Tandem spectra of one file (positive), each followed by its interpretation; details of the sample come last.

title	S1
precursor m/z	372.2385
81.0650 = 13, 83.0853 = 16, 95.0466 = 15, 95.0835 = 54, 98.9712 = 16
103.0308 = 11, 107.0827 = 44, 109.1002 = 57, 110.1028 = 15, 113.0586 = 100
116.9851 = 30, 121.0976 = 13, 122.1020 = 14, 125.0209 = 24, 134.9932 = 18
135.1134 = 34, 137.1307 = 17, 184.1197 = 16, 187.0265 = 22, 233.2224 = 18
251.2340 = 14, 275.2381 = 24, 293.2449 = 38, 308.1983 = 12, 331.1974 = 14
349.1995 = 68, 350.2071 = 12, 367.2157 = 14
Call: Tentative composition C19H34NO6+. Some main peaks are unassigned, so the spectrum may be mixed. Elutes at 510 s.

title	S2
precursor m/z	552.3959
86.0948 = 3, 104.1049 = 19, 124.9989 = 4 = C2H6O4P+, 159.0995 = 3, 165.0883 = 6
184.0717 = 100 = C5H15NO4P+, 185.0765 = 6, 349.2047 = 3, 552.3986 = 12 = C28H59NO7P+ precursor
Call: Ion C28H59NO7P+, likely [M+H]+ of C28H58NO7P; structure open. Class: Glycerophospholipids. Estimated probability 0.93. Elutes at 511 s.

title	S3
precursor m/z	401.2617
91.0512 = 1, 93.0670 = 1, 95.0478 = 3, 105.0685 = 1, 109.1024 = 2 = C8H13+
113.0574 = 13 = C4H10NaO2+, 114.0621 = 2, 117.0685 = 1, 119.0850 = 1 = C9H11+, 123.1183 = 1 = C9H15+
125.0188 = 6, 127.0766 = 1 = C7H11O2+, 129.0666 = 1, 133.1003 = 1, 139.0756 = 1 = C8H11O2+
147.1135 = 1, 158.9999 = 1, 175.1435 = 1, 177.1655 = 1 = C13H21+, 299.2350 = 1
333.1999 = 1 = C18H30NaO4+ (loss of C5H8), 334.2098 = 1, 341.2443 = 1 = C21H34NaO2+ (loss of C2H4O2), 357.2077 = 1, 358.2122 = 1
375.2193 = 4, 376.2236 = 1, 401.2644 = 100 = C23H38NaO4+ precursor
Call: Ion C23H38NaO4+, likely [M+Na]+ of C23H38O4; structure open. Estimated probability 0.89. Elutes at 527 s.

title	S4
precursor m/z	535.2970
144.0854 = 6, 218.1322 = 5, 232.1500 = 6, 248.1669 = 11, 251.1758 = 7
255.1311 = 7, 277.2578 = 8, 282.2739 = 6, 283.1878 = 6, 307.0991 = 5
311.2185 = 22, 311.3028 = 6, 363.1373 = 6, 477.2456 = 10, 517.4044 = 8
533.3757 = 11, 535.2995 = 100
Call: Tentative composition C24H49NaO9P+. This ion alone may not settle the call. Elutes at 567 s.

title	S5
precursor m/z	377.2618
91.0493 = 1, 95.0483 = 5, 95.0839 = 2, 98.9749 = 3, 105.0680 = 2
113.0577 = 33 = C4H10NaO2+, 114.0639 = 2, 125.0179 = 3, 133.0994 = 2, 145.0995 = 1
157.0178 = 1, 175.1525 = 1, 196.9857 = 1, 277.2542 = 1 = C19H33O+, 295.2617 = 12
296.2669 = 2, 317.2403 = 2, 333.2114 = 1, 351.2213 = 2, 352.2232 = 2
369.2326 = 1, 377.2652 = 100 = C21H38NaO4+ precursor
Call: Tentative composition C21H38NaO4+. Estimated probability 0.56. Elutes at 570 s.
Chance of each structure for C21H38O4 [M+Na]+: 13% CCCCCCC=CCCCCCCCC(=O)CC(O)COC(C)=O (in silico) | 87% not listed

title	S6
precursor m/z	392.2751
108.0425 = 15 = C6H6NO+, 109.0996 = 3, 110.0586 = 8 = C6H8NO+, 136.0380 = 100 = C7H6NO2+, 137.0418 = 7
138.0539 = 4 = C7H8NO2+, 154.0491 = 8 = C7H8NO3+, 234.1124 = 3, 239.2362 = 6 = C16H31O+, 348.2892 = 5 = C22H38NO2+ (loss of CO2)
374.2660 = 16 = C23H36NO3+ (loss of H2O), 375.2722 = 4, 392.2780 = 42 = C23H38NO4+ precursor
Call: Likely 5-(hexadecanoylamino)-2-hydroxybenzoic acid, CCCCCCCCCCCCCCCC(=O)Nc1ccc(O)c(C(=O)O)c1 or a close isomer (C23H37NO4, [M+H]+). Estimated probability 0.75. Elutes at 571 s.
Chance of each structure for C23H37NO4 [M+H]+: 75% 5-(hexadecanoylamino)-2-hydroxybenzoic acid, CCCCCCCCCCCCCCCC(=O)Nc1ccc(O)c(C(=O)O)c1 | 25% not listed

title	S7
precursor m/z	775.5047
184.0714 = 3, 377.2635 = 10 = C21H38NaO4+, 392.2784 = 16, 393.2804 = 5, 395.2761 = 19
396.2820 = 7, 399.2496 = 100, 400.2521 = 21, 403.2793 = 41, 404.2822 = 4
419.2751 = 4
Call: Tentative composition C46H72NaO8+. Estimated probability 0.60. Elutes at 574 s.

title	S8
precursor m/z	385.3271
79.0492 = 7, 81.0691 = 10 = C6H9+, 91.0524 = 9 = C7H7+, 93.0670 = 25, 95.0845 = 100 = C7H11+
96.0890 = 12, 107.0821 = 26, 109.0994 = 73 = C8H13+, 116.9821 = 10, 121.0997 = 54 = C9H13+
123.1170 = 15 = C9H15+, 131.0002 = 8, 135.1144 = 45, 136.1176 = 9, 137.1311 = 9 = C10H17+
149.1310 = 13 = C11H17+, 157.0165 = 7, 163.1454 = 9, 167.0352 = 8, 171.0298 = 7
173.0123 = 16, 175.0067 = 10, 175.0272 = 7, 185.0471 = 9, 187.0240 = 11
279.2690 = 17 = C19H35O+, 289.2884 = 11 = C21H37+ (loss of C2H8O4), 297.2744 = 7
Call: Ion C23H45O4+, likely [M+H]+ of C23H44O4; structure open. Estimated probability 0.81. Elutes at 607 s.

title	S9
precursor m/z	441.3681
107.0848 = 3 = C8H11+, 109.0995 = 2 = C8H13+, 121.0996 = 4 = C9H13+, 123.1140 = 3, 133.1005 = 3 = C10H13+
135.0786 = 3 = C9H11O+, 135.1155 = 7 = C10H15+, 147.1150 = 2 = C11H15+, 149.0960 = 5 = C10H13O+, 149.1308 = 3 = C11H17+
163.1118 = 2 = C11H15O+, 163.1456 = 2, 175.1447 = 3, 177.1615 = 4, 187.1498 = 2 = C14H19+
189.1626 = 7 = C14H21+, 191.1788 = 5 = C14H23+, 203.1404 = 2, 215.1790 = 3 = C16H23+, 233.1921 = 5 = C16H25O+
235.1674 = 6 = C15H23O2+, 247.2030 = 3 = C17H27O+, 261.2192 = 2 = C18H29O+, 285.2222 = 2 = C20H29O+, 287.2364 = 12 = C20H31O+
288.2401 = 4, 423.3603 = 3 = C30H47O+ (loss of H2O), 441.3728 = 100 = C30H49O2+ precursor
Call: [M+H]+ of C30H48O2, probably 11-oxo-alpha-amyrin, CC1CCC2(C)CCC3(C)C(=CC(=O)C4C5(C)CCC(O)C(C)(C)C5CCC43C)C2C1C. Class: Prenol lipids. Estimated probability 0.72. Elutes at 669 s.
Chance of each structure for C30H48O2 [M+H]+: 72% 11-oxo-alpha-amyrin, CC1CCC2(C)CCC3(C)C(=CC(=O)C4C5(C)CCC(O)C(C)(C)C5CCC43C)C2C1C | 16% 11-oxo-beta-amyrin, CC1(C)CCC2(C)CCC3(C)C(=CC(=O)C4C5(C)CCC(O)C(C)(C)C5CCC43C)C2C1 | 12% not listed

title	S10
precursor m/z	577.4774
93.0686 = 24 = C7H9+, 95.0849 = 24 = C7H11+, 105.0700 = 13 = C8H9+, 107.0844 = 20 = C8H11+, 109.0996 = 18 = C8H13+
111.0783 = 15, 119.0845 = 12 = C9H11+, 121.0991 = 27, 125.0963 = 17 = C8H13O+, 133.1006 = 22 = C10H13+
135.1151 = 26 = C10H15+, 147.1128 = 28, 149.1301 = 35, 151.1127 = 19 = C10H15O+, 153.1262 = 12 = C10H17O+
163.1453 = 13, 165.1260 = 33 = C11H17O+, 177.1258 = 17 = C12H17O+, 179.1400 = 13, 193.1211 = 14 = C12H17O2+
207.1425 = 13, 241.1959 = 12 = C18H25+, 249.2200 = 12 = C17H29O+, 259.2056 = 15 = C18H27O+, 265.2547 = 41 = C18H33O+
277.2153 = 100 = C18H29O2+, 278.2149 = 20, 295.2274 = 53 = C18H31O3+
Call: Tentative composition C36H65O5+. Estimated probability 0.63. Elutes at 729 s.

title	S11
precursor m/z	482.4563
93.0684 = 9 = C7H9+, 125.1007 = 6, 169.0149 = 6, 177.1532 = 6, 181.0886 = 6
196.2069 = 12 = C13H26N+, 200.2098 = 5, 208.2072 = 100 = C14H26N+, 209.2085 = 26, 222.2214 = 7 = C15H28N+
224.2348 = 9 = C15H30N+, 226.2118 = 9, 228.2359 = 6, 235.1407 = 6, 236.2402 = 25
252.2705 = 8 = C17H34N+, 264.2650 = 15, 283.2678 = 7, 402.1117 = 5
Call: Ion C30H60NO3+, likely [M+H]+ of C30H59NO3; structure open. Estimated probability 0.91. Elutes at 778 s.

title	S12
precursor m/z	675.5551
95.0826 = 7, 149.1319 = 13 = C11H17+, 161.1323 = 11 = C12H17+, 163.1474 = 9 = C12H19+, 184.0700 = 12
193.1233 = 5 = C12H17O2+, 195.1370 = 14 = C12H19O2+, 203.1787 = 14 = C15H23+, 207.1381 = 8 = C13H19O2+, 209.1535 = 5 = C13H21O2+
215.1754 = 10, 217.1924 = 9 = C16H25+, 221.1516 = 9 = C14H21O2+, 229.1611 = 6 = C16H21O+, 229.2011 = 7
233.1512 = 5 = C15H21O2+, 243.2119 = 14 = C18H27+, 247.1701 = 7 = C16H23O2+, 249.1823 = 6 = C16H25O2+, 261.1872 = 7 = C17H25O2+
275.2020 = 5 = C18H27O2+, 283.2636 = 10 = C18H35O2+, 321.2589 = 5 = C24H33+, 357.2792 = 100 = C24H37O2+, 358.2819 = 22
393.2499 = 5, 585.4828 = 7 = C38H65O4+ (loss of C4H10O2), 673.5015 = 11
Call: Ion C42H75O6+, likely [M+H]+ of C42H74O6; structure open. Class: Steroids and steroid derivatives. A better scan would help confirm this. Estimated probability 0.83. Elutes at 779 s.
Chance of each structure for C42H74O6 [M+H]+: 7% CCCCCCC(O)CCCCCCCCCCC(=O)OC1CCC2(C)C(CCC3C2CC(O)C2(C)C(C(C)CCC(=O)O)CCC32)C1 (in silico) | 5% CCCCCCC(O)CCCCCCCCCCC(=O)OC1CCC2(C)C(C1)CC(O)C1C2CCC2(C)C(C(C)CCC(=O)O)CCC12 (in silico) | 88% not listed

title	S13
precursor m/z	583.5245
107.0883 = 12, 109.1031 = 10, 121.0999 = 19 = C9H13+, 123.1143 = 10, 125.0968 = 32 = C8H13O+
135.1164 = 26 = C10H15+, 137.1329 = 17 = C10H17+, 139.1098 = 11 = C9H15O+, 149.1326 = 36 = C11H17+, 153.1268 = 14 = C10H17O+
163.1495 = 22 = C12H19+, 167.1439 = 20 = C11H19O+, 171.1400 = 10, 177.1633 = 15 = C13H21+, 181.0898 = 8
181.1595 = 12 = C12H21O+, 191.1787 = 22 = C14H23+, 195.1772 = 12, 196.1797 = 9, 209.1909 = 10 = C14H25O+
247.2414 = 76 = C18H31+, 248.2483 = 27, 265.2525 = 100 = C18H33O+, 266.2510 = 15, 283.2671 = 17
529.5001 = 9 = C36H65O2+ (loss of 3 H2O), 530.4886 = 9, 558.0236 = 21
Call: Tentatively 12-(12-hydroxyoctadecanoyloxy)octadecanoic acid, CCCCCCC(O)CCCCCCCCCCC(=O)OC(CCCCCC)CCCCCCCCCCC(=O)O or a related isomer (C36H70O5, [M+H]+). Estimated probability 0.50. Elutes at 871 s.
Chance of each structure for C36H70O5 [M+H]+: 14% 12-(12-hydroxyoctadecanoyloxy)octadecanoic acid, CCCCCCC(O)CCCCCCCCCCC(=O)OC(CCCCCC)CCCCCCCCCCC(=O)O | 9% 12-(7-hydroxyoctadecanoyloxy)octadecanoic acid, CCCCCCCCCCCC(O)CCCCCC(=O)OC(CCCCCC)CCCCCCCCCCC(=O)O | 6% 18-(18-hydroxyoctadecanoyloxy)octadecanoic acid, O=C(O)CCCCCCCCCCCCCCCCCOC(=O)CCCCCCCCCCCCCCCCCO | 4% 4-(12-hydroxyoctadecanoyloxy)octadecanoic acid, CCCCCCCCCCCCCCC(CCC(=O)O)OC(=O)CCCCCCCCCCC(O)CCCCCC | 4% 12-hydroxyoctadecanoyl 12-hydroxyoctadecanoate, CCCCCCC(O)CCCCCCCCCCC(=O)OC(=O)CCCCCCCCCCC(O)CCCCCC | 63% not listed

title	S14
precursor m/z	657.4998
113.0596 = 5 = C6H9O2+, 125.0198 = 11 = C4H6NaO3+, 375.2505 = 19, 376.2599 = 4, 377.2653 = 100
378.2683 = 21, 379.2639 = 5, 555.4766 = 3, 597.4788 = 3, 657.5030 = 81 = C39H70NaO6+ precursor
Call: Tentative composition C39H70NaO6+. Elutes at 924 s.

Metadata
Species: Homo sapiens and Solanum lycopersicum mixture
MS platform: maXis
Serum percent: 0
Extract: 70/30 methanol/water, SPE Oasis HLB
Material: mixture of human serum (NIST SRM 1950), human fecal extracts and tomato seedling extract
Data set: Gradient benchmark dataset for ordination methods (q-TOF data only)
